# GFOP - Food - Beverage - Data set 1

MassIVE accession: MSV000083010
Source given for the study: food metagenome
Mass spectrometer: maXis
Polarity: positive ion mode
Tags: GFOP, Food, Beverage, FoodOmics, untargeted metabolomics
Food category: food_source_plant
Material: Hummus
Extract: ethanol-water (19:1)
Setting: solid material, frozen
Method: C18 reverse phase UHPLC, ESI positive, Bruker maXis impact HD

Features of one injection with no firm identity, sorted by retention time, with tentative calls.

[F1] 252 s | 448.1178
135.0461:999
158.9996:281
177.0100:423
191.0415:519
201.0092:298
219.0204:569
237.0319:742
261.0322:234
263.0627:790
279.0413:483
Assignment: Likely calcium adduct ion: CaC16H26NO11+.

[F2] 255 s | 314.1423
103.0547:87 = C8H7+
117.0350:184 = C8H5O+ (C10H15NO3 lost)
121.0664:661 = C8H9O+ (C10H11NO3 lost)
145.0299:824 = C9H5O2+ (C9H15NO2 lost)
146.0339:63
149.0615:169 = C9H9O2+ (C9H11NO2 lost)
177.0563:999 = C10H9O3+ (C8H11NO lost)
178.0594:87
Assignment: Ion formula probably C18H20NO4+. A better scan would help confirm this.

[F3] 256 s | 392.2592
86.0977:175 = C5H12N+
120.0822:999 = C8H10N+
121.0853:90
233.1674:144 = C14H21N2O+ (C7H13NO3 lost)
279.1728:92
Assignment: Tentatively Phe-Leu-Ile, CCC(C)C(NC(=O)C(CC(C)C)NC(=O)C(N)Cc1ccccc1)C(=O)O or a related isomer (C21H33N3O4, [M+H]+).

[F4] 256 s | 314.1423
103.0552:151 = C8H7+
117.0345:162 = C8H5O+ (C10H15NO3 lost)
121.0661:702 = C8H9O+ (C10H11NO3 lost)
122.0711:59
132.0830:67
145.0303:759
149.0612:237 = C9H9O2+ (C9H11NO2 lost)
177.0574:999
178.0597:144
178.0878:99 = C10H12NO2+ (C8H8O2 lost)
Assignment: Ion formula probably C18H20NO4+. A better scan would help confirm this.

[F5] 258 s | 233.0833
115.0556:923 = C9H7+ (C4H6O4 lost)
129.0714:162 = C10H9+ (C3H4O4 lost)
143.0498:621 = C10H7O+ (C3H6O3 lost)
145.0670:231
155.0609:246
160.0530:172
173.0617:825 = C11H9O2+ (C2H4O2 lost)
175.0767:243 = C11H11O2+ (C2H2O2 lost)
185.0622:999
187.0771:160 = C12H11O2+ (CH2O2 lost)
Assignment: C13H13O4+; most likely C13H12O4 as [M+H]+. No structure assigned.
Ranked candidates: 0.08 Samin, OC1OCC2C(c3ccc4c(c3)OCO4)OCC12 as [M+H-H2O]+; 0.04 O=C1CC(C=Cc2ccc3c(c2)OCO3)CO1 as [M+H]+ (in silico); 0.04 5-(1,3-benzodioxol-5-yl)-3-methylpenta-2,4-dienoic acid, CC(C=Cc1ccc2c(c1)OCO2)=CC(=O)O as [M+H]+; 0.84 something else

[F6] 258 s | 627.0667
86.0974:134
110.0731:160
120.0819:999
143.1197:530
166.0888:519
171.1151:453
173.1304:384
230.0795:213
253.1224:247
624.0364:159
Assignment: Fragments with one fitting formula: 143.1197 C7H15N2O+, 120.0819 C8H10N+, 86.0974 C5H12N+. Possible markers: 120.0819 (phenylalanine immonium).

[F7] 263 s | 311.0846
92.0508:183 = C6H6N+ (*c1ccc(N)cc1)
108.0459:385 = C6H6NO+
154.0630:124
155.0708:81 = C8H11O3+ (C4H4N4OS lost)
156.0134:362
156.0788:999
173.0609:79
218.0247:72 = C6H8N3O4S+ (*S(=O)(=O)Nc1cc(OC)nc(OC)n1)
245.1064:119
311.0842:159 = precursor
Assignment: Likely Sulfadimethoxine, COc1cc(NS(=O)(=O)c2ccc(N)cc2)nc(OC)n1 (C12H14N4O4S, [M+H]+).
Ranked candidates for C12H14N4O4S [M+H]+: 0.79 Sulfadimethoxine, COc1cc(NS(=O)(=O)c2ccc(N)cc2)nc(OC)n1; 0.09 sulphamoprine, COc1cc(OC)nc(NS(=O)(=O)c2ccc(N)cc2)n1; 0.05 Sulfadoxine, COc1ncnc(NS(=O)(=O)c2ccc(N)cc2)c1OC; 0.07 something else

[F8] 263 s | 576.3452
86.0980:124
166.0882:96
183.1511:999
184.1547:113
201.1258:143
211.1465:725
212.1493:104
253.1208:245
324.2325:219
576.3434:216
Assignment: Fragments with one fitting formula: 86.0980 C5H12N+.

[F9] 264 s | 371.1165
135.0463:427
151.0403:999 = C8H7O3+
173.0598:366 = C11H9O2+ (C9H10O5 lost)
185.0618:785 = C12H9O2+ (C8H10O5 lost)
247.0774:190 = C17H11O2+ (C3H8O5 lost)
265.0908:215
277.0880:239 = C18H13O3+ (C2H6O4 lost)
293.0825:395 = C18H13O4+ (C2H6O3 lost)
305.0836:439 = C19H13O4+ (CH6O3 lost)
335.0939:214 = C20H15O5+ (2 H2O lost)
Assignment: C20H19O7+; most likely C20H18O7 as [M+H]+. No structure assigned.
Ranked candidates for C20H18O7 [M+H]+: 0.30 sesamolin, c1cc2c(cc1OC1OCC3C(c4ccc5c(c4)OCO5)OCC13)OCO2; 0.28 Episesaminol, Oc1cc2c(cc1C1OCC3C(c4ccc5c(c4)OCO5)OCC13)OCO2; 0.06 4-Hydroxysesamin, OC1OC(c2ccc3c(c2)OCO3)C2COC(c3ccc4c(c3)OCO4)C12; 0.06 Oc1cc(C2OCC3C(c4ccc5c(c4)OCO5)OCC23)cc2c1OCO2; 0.03 Oc1c(C2OCC3C(c4ccc5c(c4)OCO5)OCC23)ccc2c1OCO2; 0.27 something else

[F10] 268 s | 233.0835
115.0558:349 = C9H7+ (C4H6O4 lost)
128.0634:141
129.0713:294 = C10H9+ (C3H4O4 lost)
135.0455:999 = C8H7O2+ (C5H6O2 lost)
143.0508:317 = C10H7O+ (C3H6O3 lost)
145.0659:215 = C10H9O+ (C3H4O3 lost)
157.0662:159 = C11H9O+ (C2H4O3 lost)
173.0621:540
185.0619:484 = C12H9O2+ (CH4O2 lost)
186.0687:187
Assignment: C13H13O4+; most likely C13H12O4 as [M+H]+. No structure assigned. Likely class: Benzodioxoles.
Ranked candidates: 0.08 Samin, OC1OCC2C(c3ccc4c(c3)OCO4)OCC12 as [M+H-H2O]+; 0.04 O=C1CC(C=Cc2ccc3c(c2)OCO3)CO1 as [M+H]+ (in silico); 0.04 5-(1,3-benzodioxol-5-yl)-3-methylpenta-2,4-dienoic acid, CC(C=Cc1ccc2c(c1)OCO2)=CC(=O)O as [M+H]+; 0.84 something else

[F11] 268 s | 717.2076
135.0460:63
187.0765:30 = C12H11O2+
203.0717:34 = C12H11O3+
219.0198:31
347.0980:66
363.0645:46
367.0905:424 = C13H19O12+
368.0922:41
485.1308:42
717.2069:999 = precursor
Assignment: C32H38NaO17+; most likely C32H38O17 as [M+Na]+. No structure assigned.
Ranked candidates for C32H38O17 [M+Na]+: 0.12 Sesaminol glucosyl-(1->2)-glucoside, OCC1OC(OC2C(Oc3cc4c(cc3C3OCC5C(c6ccc7c(c6)OCO7)OCC35)OCO4)OC(CO)C(O)C2O)C(O)C(O)C1O; 0.05 OCC1OC(OC2C(CO)OC(Oc3cc4c(cc3C3OCC5C(c6ccc7c(c6)OCO7)OCC35)OCO4)C(O)C2O)C(O)C(O)C1O; 0.04 O=C(c1ccc2c(c1)OCO2)C1COC(c2ccc3c(c2)OCO3)C1COC1OC(CO)C(OC2OC(CO)C(O)C(O)C2O)C(O)C1O; 0.04 Neocuscutoside C, OCC1OC(OCC2OC(Oc3cc4c(cc3C3OCC5C(c6ccc7c(c6)OCO7)OCC35)OCO4)C(O)C(O)C2O)C(O)C(O)C1O; 0.75 something else

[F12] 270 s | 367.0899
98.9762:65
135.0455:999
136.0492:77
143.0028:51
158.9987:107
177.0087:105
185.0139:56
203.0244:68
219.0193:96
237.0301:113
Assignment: Likely calcium adduct ion: CaC7H23N2O12+.

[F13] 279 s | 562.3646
86.0972:290 = C5H12N+
120.0822:452 = C8H10N+
137.0605:154 = C8H9O2+
189.1244:118 = C8H17N2O3+
199.1829:234
219.1048:402
233.1674:895 = C14H21N2O+
261.1617:999 = C15H21N2O2+
262.1648:158
374.2461:221
Assignment: C29H48N5O6+; most likely C29H47N5O6 as [M+H]+. No structure assigned. A better scan would help confirm this.

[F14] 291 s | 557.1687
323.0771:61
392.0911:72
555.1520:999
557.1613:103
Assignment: The ion is C26H30NaO12+. A better scan would help confirm this.

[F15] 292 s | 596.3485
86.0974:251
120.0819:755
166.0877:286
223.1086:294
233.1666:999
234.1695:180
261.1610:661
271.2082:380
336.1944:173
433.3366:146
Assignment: Fragments with one fitting formula: 120.0819 C8H10N+, 86.0974 C5H12N+. Possible markers: 120.0819 (phenylalanine immonium), 86.0974 (leucine or isoleucine immonium).

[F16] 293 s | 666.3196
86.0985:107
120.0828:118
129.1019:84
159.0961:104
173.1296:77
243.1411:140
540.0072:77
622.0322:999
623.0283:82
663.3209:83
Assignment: The ion is C33H48NO13+. A better scan would help confirm this. Much of the strong signal is not assigned to this ion.

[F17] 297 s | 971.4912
129.0556:75 = C6H9O3+
141.0191:98 = C6H5O4+
147.0667:87 = C6H11O4+
411.2930:113
451.3242:558
452.3276:182
469.3348:999
470.3388:315
627.3575:79
645.3682:76
Assignment: Tentatively CC1OC(OC2C(OC3C(OC4CCC5(C)C(CCC6(C)C5CC=C5C7CC(C)(C(=O)O)CC(=O)C7(C)CCC56C)C4(C)CO)OC(C(=O)O)C(O)C3O)OC(CO)C(O)C2O)C(O)C(O)C1O or a related isomer (C48H74O20, [M+H]+).

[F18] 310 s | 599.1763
135.0452:73 = C8H7O2+
162.0297:42
227.0553:94
245.0678:32 = C10H13O7+
367.1027:693
368.1051:130
369.1087:35
597.1637:176
599.1765:999 = precursor
Assignment: C28H32NaO13+; most likely C28H32O13 as [M+Na]+. No structure assigned.

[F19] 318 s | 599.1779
135.0449:78 = C8H7O2+
162.0305:55
367.1027:999
368.1037:155
599.1769:866 = precursor
Assignment: C28H32NaO13+; most likely C28H32O13 as [M+Na]+. No structure assigned.

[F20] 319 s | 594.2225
109.0280:54 = C6H5O2+
127.0378:58
135.0448:999 = C8H7O2+
136.0482:109
187.0630:116
203.0723:284 = C12H11O3+
215.0700:63 = C13H11O3+
233.0809:62 = C13H13O4+
245.0650:82 = C10H13O7+
367.1008:310 = C17H19O9+
Assignment: C28H36NO13+; most likely C28H32O13 as [M+NH4]+. No structure assigned. A better scan would help confirm this.

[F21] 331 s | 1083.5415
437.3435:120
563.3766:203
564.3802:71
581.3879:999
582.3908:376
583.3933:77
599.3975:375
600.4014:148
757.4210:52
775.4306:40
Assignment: Ion formula probably C54H83O22+. Much of the strong signal is not assigned to this ion.

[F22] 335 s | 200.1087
106.0657:141 = C7H8N+ (C6H6O lost)
107.0734:176
108.0460:202 = C6H6NO+ (C7H8 lost)
109.0531:999
110.0558:50
185.0845:72
200.1070:338 = precursor
Assignment: Tentatively 3-(4-methylanilino)phenol, Cc1ccc(Nc2cccc(O)c2)cc1 or a related isomer (C13H13NO, [M+H]+).

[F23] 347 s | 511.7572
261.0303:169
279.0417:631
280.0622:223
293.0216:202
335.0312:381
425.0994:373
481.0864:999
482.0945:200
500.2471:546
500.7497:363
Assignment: Unassigned.

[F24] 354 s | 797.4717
141.0194:493 = C6H5O4+
159.0295:198 = C6H7O5+
163.0611:201 = C6H11O5+
203.1815:240 = C15H23+
217.1966:155 = C16H25+
405.3540:147 = C30H45+
423.3651:999 = C30H47O+
424.3688:335
441.3760:810 = C30H49O2+
442.3793:271
Assignment: Tentatively Soyasaponin III, CC1(C)CC(O)C2(C)CCC3(C)C(=CCC4C5(C)CCC(OC6OC(C(=O)O)C(O)C(O)C6OC6OC(CO)C(O)C(O)C6O)C(C)(CO)C5CCC43C)C2C1 or a related isomer (C42H68O14, [M+H]+).
Ranked candidates for C42H68O14 [M+H]+: 0.69 Soyasaponin III, CC1(C)CC(O)C2(C)CCC3(C)C(=CCC4C5(C)CCC(OC6OC(C(=O)O)C(O)C(O)C6OC6OC(CO)C(O)C(O)C6O)C(C)(CO)C5CCC43C)C2C1; 0.07 CC1(C)CC2C3=CCC4C5(C)CCC(OC6OC(C(=O)O)C(O)C(O)C6OC6OC(CO)C(O)C(O)C6O)C(C)(CO)C5CCC4(C)C3(C)CCC2(C)CC1O; 0.24 something else

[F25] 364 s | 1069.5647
127.0397:88 = C6H7O3+
141.0193:74 = C6H5O4+
145.0507:269 = C6H9O4+
217.1963:82 = C16H25+
405.3542:220 = C30H45+
406.3577:74
423.3652:999 = C30H47O+
424.3687:327
567.4081:127
599.3976:81
Assignment: [M+H]+ of C54H84O21; probably Soyasaponin bg, CC1=C(O)C(=O)CC(OC2CC(C)(C)CC3C4=CCC5C6(C)CCC(OC7OC(C(=O)O)C(O)C(O)C7OC7OC(CO)C(O)C(O)C7OC7OC(C)C(O)C(O)C7O)C(C)(CO)C6CCC5(C)C4(C)CCC23C)O1 or a near isomer.
Ranked candidates for C54H84O21 [M+H]+: 0.72 Soyasaponin bg, CC1=C(O)C(=O)CC(OC2CC(C)(C)CC3C4=CCC5C6(C)CCC(OC7OC(C(=O)O)C(O)C(O)C7OC7OC(CO)C(O)C(O)C7OC7OC(C)C(O)C(O)C7O)C(C)(CO)C6CCC5(C)C4(C)CCC23C)O1; 0.28 something else

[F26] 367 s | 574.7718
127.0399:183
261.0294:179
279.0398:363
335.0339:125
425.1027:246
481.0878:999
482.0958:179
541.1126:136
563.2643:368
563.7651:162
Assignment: No annotation.

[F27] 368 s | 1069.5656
145.0502:192 = C6H9O4+
405.3546:123 = C30H45+
421.3494:999 = C30H45O+
422.3527:337
423.3646:545 = C30H47O+
424.3689:163
439.3601:125 = C30H47O2+
565.3926:400
566.3983:151
597.3829:131
Assignment: [M+H]+ of C54H84O21; probably Soyasaponin bg, CC1=C(O)C(=O)CC(OC2CC(C)(C)CC3C4=CCC5C6(C)CCC(OC7OC(C(=O)O)C(O)C(O)C7OC7OC(CO)C(O)C(O)C7OC7OC(C)C(O)C(O)C7O)C(C)(CO)C6CCC5(C)C4(C)CCC23C)O1 or a near isomer.
Ranked candidates for C54H84O21 [M+H]+: 0.49 Soyasaponin bg, CC1=C(O)C(=O)CC(OC2CC(C)(C)CC3C4=CCC5C6(C)CCC(OC7OC(C(=O)O)C(O)C(O)C7OC7OC(CO)C(O)C(O)C7OC7OC(C)C(O)C(O)C7O)C(C)(CO)C6CCC5(C)C4(C)CCC23C)O1; 0.51 something else

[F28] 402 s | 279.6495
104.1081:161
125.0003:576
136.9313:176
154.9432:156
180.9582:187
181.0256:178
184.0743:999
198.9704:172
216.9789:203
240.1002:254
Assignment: Unassigned.

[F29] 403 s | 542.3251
86.0974:60 = C5H12N+
104.1078:64 = C5H14NO+
146.9827:999 = C2H5NaO4P+
240.1007:88
337.2766:806 = C21H37O3+
338.2790:218
359.2564:66
483.2513:749 = C23H41NaO7P+ (C3H9N lost)
484.2549:202
542.3249:330
Assignment: C26H50NNaO7P+; most likely C26H50NO7P as [M+Na]+. No structure assigned. Likely class: Glycerophospholipids.

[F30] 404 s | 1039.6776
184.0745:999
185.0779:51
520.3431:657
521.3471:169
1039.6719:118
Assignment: Ion formula probably C52H101N2O14P2+.
